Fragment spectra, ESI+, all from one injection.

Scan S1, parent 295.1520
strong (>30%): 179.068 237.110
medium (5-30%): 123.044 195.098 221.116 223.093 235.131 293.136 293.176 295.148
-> Tentative composition C14H24NaO5+. Observed at 12.8 min.
Structure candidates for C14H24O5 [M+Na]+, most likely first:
1,2-bis[(4S)-2,2-dimethyl-1,3-dioxolan-4-yl]but-3-en-2-ol, C=CC(O)(CC1COC(C)(C)O1)C1COC(C)(C)O1: 0.16
none of these: 0.84
Fragment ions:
179.068 C8H12NaO3+
223.093 C10H16NaO4+ (loss of C4H8O)
235.131 C12H20NaO3+ (loss of C2H4O2)

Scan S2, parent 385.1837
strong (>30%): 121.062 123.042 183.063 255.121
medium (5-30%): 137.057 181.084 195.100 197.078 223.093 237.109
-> Tentative composition C17H30NaO8+. Observed at 13.0 min.
Fragment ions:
121.062 C6H10NaO+
183.063 C7H12NaO4+
223.093 C10H16NaO4+

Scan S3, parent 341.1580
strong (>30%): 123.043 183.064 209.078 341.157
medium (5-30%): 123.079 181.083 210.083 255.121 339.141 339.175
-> Tentative composition C15H26NaO7+. This spectrum alone may not be enough to confirm it. Observed at 13.1 min.

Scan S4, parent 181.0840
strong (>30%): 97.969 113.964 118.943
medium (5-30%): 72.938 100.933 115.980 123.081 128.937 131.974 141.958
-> Reads as inorganic or metal-containing ion. Observed at 13.4 min.

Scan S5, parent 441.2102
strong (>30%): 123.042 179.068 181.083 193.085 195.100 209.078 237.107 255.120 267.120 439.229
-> Likely formula C20H34O9 ([M+Na]+, ion C20H34NaO9+). This scan alone may not settle the call. Observed at 12.7 min.
Fragment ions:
179.068 C8H12NaO3+
267.120 C12H20NaO5+

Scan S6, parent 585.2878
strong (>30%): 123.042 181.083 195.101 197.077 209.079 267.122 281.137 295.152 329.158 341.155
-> Ranked ion formulas (unconfirmed): C27H46NaO12+ 0.13. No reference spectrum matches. Observed at 13.0 min.

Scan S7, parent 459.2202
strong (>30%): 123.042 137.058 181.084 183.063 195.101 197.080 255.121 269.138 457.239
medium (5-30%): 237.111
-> Ranked ion formulas (unconfirmed): C20H36NaO10+ 0.12. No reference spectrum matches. Observed at 13.0 min.

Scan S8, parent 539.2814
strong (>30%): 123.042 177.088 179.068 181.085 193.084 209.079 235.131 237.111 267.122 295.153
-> Ranked ion formulas (unconfirmed): C26H44NaO10+ 0.11. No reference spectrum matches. Observed at 12.8 min.

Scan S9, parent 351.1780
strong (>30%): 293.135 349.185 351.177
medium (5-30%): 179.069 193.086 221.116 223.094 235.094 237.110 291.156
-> Likely formula C17H28O6 ([M+Na]+, ion C17H28NaO6+). This scan alone may not settle the call. Observed at 12.7 min.
Fragment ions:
193.086 C11H13O3+
223.094 C10H16NaO4+
235.094 C11H16NaO4+
291.156 C15H24NaO4+ (loss of C2H4O2)
293.135 C14H22NaO5+ (loss of C3H6O)
351.177 precursor

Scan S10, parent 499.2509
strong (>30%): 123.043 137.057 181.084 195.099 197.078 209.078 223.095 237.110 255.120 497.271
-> Ranked ion formulas (unconfirmed): C23H40NaO10+ 0.11. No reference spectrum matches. Observed at 12.8 min.

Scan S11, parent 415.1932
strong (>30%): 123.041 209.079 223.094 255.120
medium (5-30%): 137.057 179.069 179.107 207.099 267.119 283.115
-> Tentative composition C18H32NaO9+. This ion alone may not settle the call. Observed at 12.8 min.
Fragment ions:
179.107 C11H15O2+
207.099 C10H16NaO3+
223.094 C10H16NaO4+
267.119 C12H20NaO5+
283.115 C12H20NaO6+

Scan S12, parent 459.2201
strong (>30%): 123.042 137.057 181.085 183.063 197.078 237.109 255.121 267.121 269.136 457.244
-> Ranked ion formulas (unconfirmed): C20H36NaO10+ 0.11. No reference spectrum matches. Observed at 13.1 min.

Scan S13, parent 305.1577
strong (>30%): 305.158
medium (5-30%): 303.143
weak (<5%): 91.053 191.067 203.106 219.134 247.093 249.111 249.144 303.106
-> Ranked ion formulas (unconfirmed): C12H26NaO7+ 0.16. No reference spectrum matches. Observed at 13.0 min.

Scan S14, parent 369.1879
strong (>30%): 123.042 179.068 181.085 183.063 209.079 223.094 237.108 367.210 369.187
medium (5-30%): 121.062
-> Likely formula C17H30O7 ([M+Na]+, ion C17H30NaO7+). This scan alone may not settle the call. Observed at 13.0 min.
Fragment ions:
121.062 C6H10NaO+
179.068 C8H12NaO3+
183.063 C7H12NaO4+
223.094 C10H16NaO4+
369.187 precursor

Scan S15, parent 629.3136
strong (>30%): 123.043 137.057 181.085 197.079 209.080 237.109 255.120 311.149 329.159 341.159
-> Ranked ion formulas (unconfirmed): C29H50NaO13+ 0.10. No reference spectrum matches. Observed at 12.8 min.

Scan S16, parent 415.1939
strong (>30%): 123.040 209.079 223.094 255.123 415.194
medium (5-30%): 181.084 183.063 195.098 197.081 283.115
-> Tentative composition C18H32NaO9+. This ion alone may not settle the call. Observed at 12.6 min.
Fragment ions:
183.063 C7H12NaO4+
223.094 C10H16NaO4+
283.115 C12H20NaO6+
415.194 precursor

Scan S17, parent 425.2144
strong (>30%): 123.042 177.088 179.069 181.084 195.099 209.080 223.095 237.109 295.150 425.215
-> Likely formula C20H34O8 ([M+Na]+, ion C20H34NaO8+). Observed at 13.1 min.
Fragment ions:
177.088 C9H14NaO2+
295.150 C14H24NaO5+
425.215 precursor

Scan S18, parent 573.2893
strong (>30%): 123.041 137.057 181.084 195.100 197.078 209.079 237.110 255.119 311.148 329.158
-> Ranked ion formulas (unconfirmed): C26H46NaO12+ 0.11. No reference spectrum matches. Observed at 12.6 min.

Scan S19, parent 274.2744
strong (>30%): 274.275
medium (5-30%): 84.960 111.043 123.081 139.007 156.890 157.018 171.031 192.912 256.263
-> Tentative composition C16H36NO2+. Observed at 13.2 min.

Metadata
Sample origin: Homo sapiens
MS platform: maXis
Method: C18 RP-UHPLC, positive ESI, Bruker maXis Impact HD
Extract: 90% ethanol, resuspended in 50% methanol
Material: feces (swab extract)
Study: feeding study
